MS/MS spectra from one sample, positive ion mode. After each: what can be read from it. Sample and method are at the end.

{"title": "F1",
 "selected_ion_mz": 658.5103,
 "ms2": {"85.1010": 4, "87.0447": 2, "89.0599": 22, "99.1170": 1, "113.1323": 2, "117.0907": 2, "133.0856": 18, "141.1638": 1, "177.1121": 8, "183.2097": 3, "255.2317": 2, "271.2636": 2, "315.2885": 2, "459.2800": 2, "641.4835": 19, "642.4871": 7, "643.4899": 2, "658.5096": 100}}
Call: [M+NH4]+ of C33H68O11; a weak lead is C13-Alcohol-10-ethoxylate, CCCCCCCCCCCCCOCCOCCOCCOCCOCCOCCOCCOCCOCCOCCO or something close to it. Likely class: Organooxygen compounds. Observed at 413 s.
Fragment ions: 658.5096 C33H72NO11+ precursor | 641.4835 C33H69O11+ loss of NH3 | 459.2800 C20H43O11+ | 315.2885 C19H39O3+ | 271.2636 C17H35O2+ | 255.2317 C16H31O2+ | 183.2097 C13H27+ | 141.1638 C10H21+ | 133.0856 C6H13O3+ | 117.0907 C6H13O2+ | 113.1323 C8H17+ | 99.1170 C7H15+ | 89.0599 C4H9O2+ | 87.0447 C4H7O2+ | 85.1010 C6H13+
Candidates for C33H68O11 [M+NH4]+, with the chance of each: C13-Alcohol-10-ethoxylate, CCCCCCCCCCCCCOCCOCCOCCOCCOCCOCCOCCOCCOCCOCCO (40%) | CC(C)CCCCCCCCCCOCCOCCOCCOCCOCCOCCOCCOCCOCCOCCO (7%) | not listed (53%)

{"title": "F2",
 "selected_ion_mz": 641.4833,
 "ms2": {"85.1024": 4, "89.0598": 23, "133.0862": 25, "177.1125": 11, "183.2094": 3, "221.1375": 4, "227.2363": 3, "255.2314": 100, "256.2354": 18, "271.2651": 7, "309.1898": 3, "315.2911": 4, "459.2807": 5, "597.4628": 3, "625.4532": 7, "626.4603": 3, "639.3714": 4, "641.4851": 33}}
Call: C33H69O11+; most likely C33H68O11 as [M+H]+. No structure assigned. Likely class: Organooxygen compounds. Observed at 412 s.
Fragment ions: 641.4851 C33H69O11+ precursor | 625.4532 C32H65O11+ loss of CH4 | 459.2807 C20H43O11+ | 255.2314 C16H31O2+ | 221.1375 C10H21O5+ | 133.0862 C6H13O3+ | 89.0598 C4H9O2+
Candidates for C33H68O11 [M+H]+, with the chance of each: C13-Alcohol-10-ethoxylate, CCCCCCCCCCCCCOCCOCCOCCOCCOCCOCCOCCOCCOCCOCCO (46%) | not listed (54%)

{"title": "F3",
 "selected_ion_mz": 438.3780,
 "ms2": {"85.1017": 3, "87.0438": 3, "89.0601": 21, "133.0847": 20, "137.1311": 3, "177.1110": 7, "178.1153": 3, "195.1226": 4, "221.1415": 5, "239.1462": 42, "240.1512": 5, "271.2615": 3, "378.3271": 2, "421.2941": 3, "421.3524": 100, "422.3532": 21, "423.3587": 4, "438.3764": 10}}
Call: Ion formula probably C23H52NO6+. Another ion of the same compound would help confirm this. Observed at 420 s.
Fragment ions: 438.3764 C23H52NO6+ precursor | 421.3524 C23H49O6+ loss of NH3

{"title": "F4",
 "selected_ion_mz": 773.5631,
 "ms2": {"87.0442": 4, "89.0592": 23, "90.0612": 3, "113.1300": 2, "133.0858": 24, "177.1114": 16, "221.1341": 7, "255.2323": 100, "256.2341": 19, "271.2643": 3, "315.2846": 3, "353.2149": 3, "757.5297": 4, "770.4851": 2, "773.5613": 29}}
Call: C39H81O14+; most likely C39H80O14 as [M+H]+. No structure assigned. Observed at 409 s.
Fragment ions: 773.5613 C39H81O14+ precursor | 255.2323 C16H31O2+ | 133.0858 C6H13O3+ | 89.0592 C4H9O2+ | 87.0442 C4H7O2+
Candidates for C39H80O14 [M+H]+, with the chance of each: CCCCCCCCCCCCCOCCOCCOCCOCCOCCOCCOCCOCCOCCOCCOCCOCCOCCO (38%) | not listed (62%)

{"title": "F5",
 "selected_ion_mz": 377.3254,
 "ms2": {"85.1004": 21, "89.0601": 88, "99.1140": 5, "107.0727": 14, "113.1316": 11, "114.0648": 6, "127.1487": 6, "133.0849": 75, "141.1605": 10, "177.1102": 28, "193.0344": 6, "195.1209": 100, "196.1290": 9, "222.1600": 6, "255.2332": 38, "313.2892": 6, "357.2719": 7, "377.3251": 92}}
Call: C21H45O5+; most likely C21H44O5 as [M+H]+. No structure assigned. This scan alone may not settle the call. Observed at 420 s.
Fragment ions: 377.3251 C21H45O5+ precursor | 127.1487 C9H19+ | 113.1316 C8H17+ | 85.1004 C6H13+
Candidates for C21H44O5 [M+H]+, with the chance of each: 2-[2-[2-(2-tridecoxyethoxy)ethoxy]ethoxy]ethanol, CCCCCCCCCCCCCOCCOCCOCCOCCO (24%) | not listed (76%)

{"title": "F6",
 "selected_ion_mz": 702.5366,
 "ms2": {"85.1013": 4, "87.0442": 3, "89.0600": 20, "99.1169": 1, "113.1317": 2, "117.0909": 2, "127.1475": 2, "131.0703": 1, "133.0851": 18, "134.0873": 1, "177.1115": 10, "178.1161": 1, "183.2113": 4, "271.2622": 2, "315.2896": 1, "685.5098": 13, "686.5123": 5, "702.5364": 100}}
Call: [M+NH4]+ of C35H72O12; a weak lead is CCCCCCCCCCCCCOCCOCCOCCOCCOCCOCCOCCOCCOCCOCCOCCO or something close to it. Likely class: Organooxygen compounds. Observed at 410 s.
Fragment ions: 702.5364 C35H76NO12+ precursor | 685.5098 C35H73O12+ loss of NH3 | 315.2896 C19H39O3+ | 271.2622 C17H35O2+ | 133.0851 C6H13O3+ | 131.0703 C6H11O3+ | 127.1475 C9H19+ | 117.0909 C6H13O2+ | 113.1317 C8H17+ | 99.1169 C7H15+ | 89.0600 C4H9O2+ | 87.0442 C4H7O2+ | 85.1013 C6H13+
Candidates for C35H72O12 [M+NH4]+, with the chance of each: CCCCCCCCCCCCCOCCOCCOCCOCCOCCOCCOCCOCCOCCOCCOCCO (41%) | CC(C)CCCCCCCCCCOCCOCCOCCOCCOCCOCCOCCOCCOCCOCCOCCO (7%) | not listed (52%)

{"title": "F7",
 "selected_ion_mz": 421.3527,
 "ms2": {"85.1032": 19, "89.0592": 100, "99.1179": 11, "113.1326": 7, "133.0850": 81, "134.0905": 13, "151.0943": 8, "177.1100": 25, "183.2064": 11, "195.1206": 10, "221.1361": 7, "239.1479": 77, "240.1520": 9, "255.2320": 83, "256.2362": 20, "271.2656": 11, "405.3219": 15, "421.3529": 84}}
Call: C23H49O6+; most likely C23H48O6 as [M+H]+. No structure assigned. Likely class: Organooxygen compounds. This scan alone may not settle the call. Observed at 418 s.
Fragment ions: 421.3529 C23H49O6+ precursor | 405.3219 C22H45O6+ loss of CH4 | 239.1479 C10H23O6+ | 113.1326 C8H17+
Candidates for C23H48O6 [M+H]+, with the chance of each: 2-[2-[2-[2-(2-tridecoxyethoxy)ethoxy]ethoxy]ethoxy]ethanol, CCCCCCCCCCCCCOCCOCCOCCOCCOCCO (44%) | not listed (56%)

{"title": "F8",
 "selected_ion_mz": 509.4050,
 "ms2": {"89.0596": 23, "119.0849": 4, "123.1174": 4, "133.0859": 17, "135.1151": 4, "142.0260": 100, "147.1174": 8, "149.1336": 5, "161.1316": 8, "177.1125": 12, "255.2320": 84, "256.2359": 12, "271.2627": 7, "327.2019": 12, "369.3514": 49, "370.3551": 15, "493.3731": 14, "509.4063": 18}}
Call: C27H57O8+; most likely C27H56O8 as [M+H]+. No structure assigned. This scan alone may not settle the call. Observed at 416 s.
Fragment ions: 509.4063 C27H57O8+ precursor | 493.3731 C26H53O8+ loss of CH4 | 327.2019 C14H31O8+ | 271.2627 C17H35O2+ | 255.2320 C16H31O2+ | 161.1316 C12H17+ | 147.1174 C11H15+ | 142.0260 C6H6O4+• | 123.1174 C9H15+
Candidates for C27H56O8 [M+H]+, with the chance of each: CCCCCCCCCCCCCOCCOCCOCCOCCOCCOCCOCCO (22%) | CC(C)CCCCCCCCCCOCCOCCOCCOCCOCCOCCOCCO (9%) | not listed (69%)

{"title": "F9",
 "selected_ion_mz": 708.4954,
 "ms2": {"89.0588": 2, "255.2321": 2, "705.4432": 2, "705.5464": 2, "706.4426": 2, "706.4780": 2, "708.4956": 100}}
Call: Ion formula probably C40H71NO7P+. This scan alone may not settle the call. Observed at 411 s.

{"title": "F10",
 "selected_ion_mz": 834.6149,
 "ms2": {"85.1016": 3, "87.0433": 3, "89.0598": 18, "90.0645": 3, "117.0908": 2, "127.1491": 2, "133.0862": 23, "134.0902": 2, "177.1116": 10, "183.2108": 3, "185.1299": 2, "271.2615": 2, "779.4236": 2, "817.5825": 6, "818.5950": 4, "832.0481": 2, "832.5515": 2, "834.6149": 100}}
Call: [M+NH4]+ of C41H84O15; a weak lead is CCCCCCCCCCCCCOCCOCCOCCOCCOCCOCCOCCOCCOCCOCCOCCOCCOCCOCCO or something close to it. Likely class: Organooxygen compounds. Observed at 410 s.
Fragment ions: 834.6149 C41H88NO15+ precursor | 271.2615 C17H35O2+ | 183.2108 C13H27+ | 133.0862 C6H13O3+ | 117.0908 C6H13O2+ | 89.0598 C4H9O2+ | 87.0433 C4H7O2+ | 85.1016 C6H13+
Candidates for C41H84O15 [M+NH4]+, with the chance of each: CCCCCCCCCCCCCOCCOCCOCCOCCOCCOCCOCCOCCOCCOCCOCCOCCOCCOCCO (37%) | CC(C)CCCCCCCCCCOCCOCCOCCOCCOCCOCCOCCOCCOCCOCCOCCOCCOCCOCCO (5%) | not listed (58%)

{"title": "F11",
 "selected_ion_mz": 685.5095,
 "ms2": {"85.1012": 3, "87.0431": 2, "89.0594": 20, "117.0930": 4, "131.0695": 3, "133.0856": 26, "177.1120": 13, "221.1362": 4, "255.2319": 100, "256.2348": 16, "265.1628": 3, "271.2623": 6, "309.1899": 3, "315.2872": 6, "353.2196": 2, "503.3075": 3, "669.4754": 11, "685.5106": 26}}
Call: C35H73O12+; most likely C35H72O12 as [M+H]+. No structure assigned. Likely class: Organooxygen compounds. Observed at 411 s.
Fragment ions: 685.5106 C35H73O12+ precursor | 669.4754 C34H69O12+ loss of CH4 | 271.2623 C17H35O2+ | 255.2319 C16H31O2+ | 133.0856 C6H13O3+ | 89.0594 C4H9O2+
Candidates for C35H72O12 [M+H]+, with the chance of each: CCCCCCCCCCCCCOCCOCCOCCOCCOCCOCCOCCOCCOCCOCCOCCO (32%) | not listed (68%)

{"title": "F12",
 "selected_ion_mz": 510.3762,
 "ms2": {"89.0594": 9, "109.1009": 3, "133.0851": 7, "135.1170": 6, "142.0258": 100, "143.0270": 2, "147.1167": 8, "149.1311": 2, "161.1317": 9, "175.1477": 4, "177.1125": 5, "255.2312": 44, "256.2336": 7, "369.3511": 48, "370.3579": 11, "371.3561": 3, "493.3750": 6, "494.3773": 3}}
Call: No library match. No formula scored well. Low-mass fragments fit 161.1317 C12H17+, 147.1167 C11H15+, 135.1170 C10H15+, 89.0594 C4H9O2+. Observed at 418 s.

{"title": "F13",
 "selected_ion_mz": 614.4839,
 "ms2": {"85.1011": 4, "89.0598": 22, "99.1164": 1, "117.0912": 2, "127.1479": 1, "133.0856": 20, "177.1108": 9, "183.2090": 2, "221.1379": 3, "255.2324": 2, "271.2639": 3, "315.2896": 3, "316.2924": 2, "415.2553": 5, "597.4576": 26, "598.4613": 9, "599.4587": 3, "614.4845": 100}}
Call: [M+NH4]+ of C31H64O10; a weak lead is CCCCCCCCCCCCCOCCOCCOCCOCCOCCOCCOCCOCCOCCO or something close to it. Likely class: Organooxygen compounds. Observed at 415 s.
Fragment ions: 614.4845 C31H68NO10+ precursor | 597.4576 C31H65O10+ loss of NH3 | 315.2896 C19H39O3+ | 255.2324 C16H31O2+ | 221.1379 C10H21O5+ | 133.0856 C6H13O3+ | 127.1479 C9H19+ | 117.0912 C6H13O2+ | 99.1164 C7H15+ | 89.0598 C4H9O2+ | 85.1011 C6H13+
Candidates for C31H64O10 [M+NH4]+, with the chance of each: CCCCCCCCCCCCCOCCOCCOCCOCCOCCOCCOCCOCCOCCO (37%) | CC(C)CCCCCCCCCCOCCOCCOCCOCCOCCOCCOCCOCCOCCO (6%) | CCCCCCCCCCC(C)COCCOCCOCCOCCOCCOCCOCCOCCOCCO (4%) | not listed (53%)

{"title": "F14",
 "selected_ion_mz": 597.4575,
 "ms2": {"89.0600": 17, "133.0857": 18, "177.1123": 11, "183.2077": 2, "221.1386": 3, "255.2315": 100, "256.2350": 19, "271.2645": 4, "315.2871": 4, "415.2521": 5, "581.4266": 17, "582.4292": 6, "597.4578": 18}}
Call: Ion formula probably C31H65O10+. Observed at 413 s.
Fragment ions: 597.4578 C31H65O10+ precursor | 581.4266 C30H61O10+ loss of CH4 | 415.2521 C18H39O10+ | 255.2315 C16H31O2+ | 133.0857 C6H13O3+ | 89.0600 C4H9O2+
Candidates for C31H64O10 [M+H]+, with the chance of each: CCCCCCCCCCCCCOCCOCCOCCOCCOCCOCCOCCOCCOCCO (42%) | not listed (58%)

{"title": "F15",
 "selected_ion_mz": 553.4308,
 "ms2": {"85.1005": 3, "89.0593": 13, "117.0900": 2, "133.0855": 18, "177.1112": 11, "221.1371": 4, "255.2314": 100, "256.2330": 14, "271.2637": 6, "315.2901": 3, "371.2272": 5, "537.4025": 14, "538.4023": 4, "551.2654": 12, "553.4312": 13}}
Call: C29H61O9+; most likely C29H60O9 as [M+H]+. No structure assigned. Likely class: Organooxygen compounds. Observed at 415 s.
Fragment ions: 553.4312 C29H61O9+ precursor | 371.2272 C16H35O9+ | 271.2637 C17H35O2+ | 255.2314 C16H31O2+ | 133.0855 C6H13O3+ | 89.0593 C4H9O2+
Candidates for C29H60O9 [M+H]+, with the chance of each: CCCCCCCCCCCCCOCCOCCOCCOCCOCCOCCOCCOCCO (42%) | not listed (58%)

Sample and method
Sample origin: Homo sapiens
Mass spectrometer: maXis impact HD
Method: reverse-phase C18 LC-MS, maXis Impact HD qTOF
Extract: 90% ethanol-water
Material: stool (fecal swab)
Title: American Gut Phase 1 - Metabolomics
